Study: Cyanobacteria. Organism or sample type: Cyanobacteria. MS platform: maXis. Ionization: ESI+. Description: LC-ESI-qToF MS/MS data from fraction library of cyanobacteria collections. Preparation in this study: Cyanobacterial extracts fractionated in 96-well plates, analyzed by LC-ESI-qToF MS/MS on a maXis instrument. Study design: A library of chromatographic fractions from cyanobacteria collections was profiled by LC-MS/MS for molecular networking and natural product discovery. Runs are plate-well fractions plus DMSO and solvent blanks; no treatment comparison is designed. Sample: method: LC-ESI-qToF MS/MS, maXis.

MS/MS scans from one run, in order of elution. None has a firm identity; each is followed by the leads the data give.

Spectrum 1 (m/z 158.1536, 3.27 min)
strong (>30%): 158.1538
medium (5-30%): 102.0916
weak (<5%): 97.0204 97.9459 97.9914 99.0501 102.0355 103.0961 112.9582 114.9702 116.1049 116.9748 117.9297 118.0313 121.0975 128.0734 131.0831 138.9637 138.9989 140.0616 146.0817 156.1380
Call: Tentative composition C9H20NO+.

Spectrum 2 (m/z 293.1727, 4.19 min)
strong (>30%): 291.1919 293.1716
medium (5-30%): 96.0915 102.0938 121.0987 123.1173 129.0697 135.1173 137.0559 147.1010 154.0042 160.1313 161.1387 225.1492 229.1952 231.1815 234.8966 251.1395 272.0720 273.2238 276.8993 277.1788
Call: Tentative composition C17H25O4+. A better scan would help confirm this.

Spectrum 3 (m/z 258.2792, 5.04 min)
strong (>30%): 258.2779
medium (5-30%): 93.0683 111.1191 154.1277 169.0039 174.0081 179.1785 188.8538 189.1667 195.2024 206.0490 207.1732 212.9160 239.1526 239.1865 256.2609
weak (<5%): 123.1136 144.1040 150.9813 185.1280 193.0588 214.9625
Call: Tentative composition C16H36NO+.
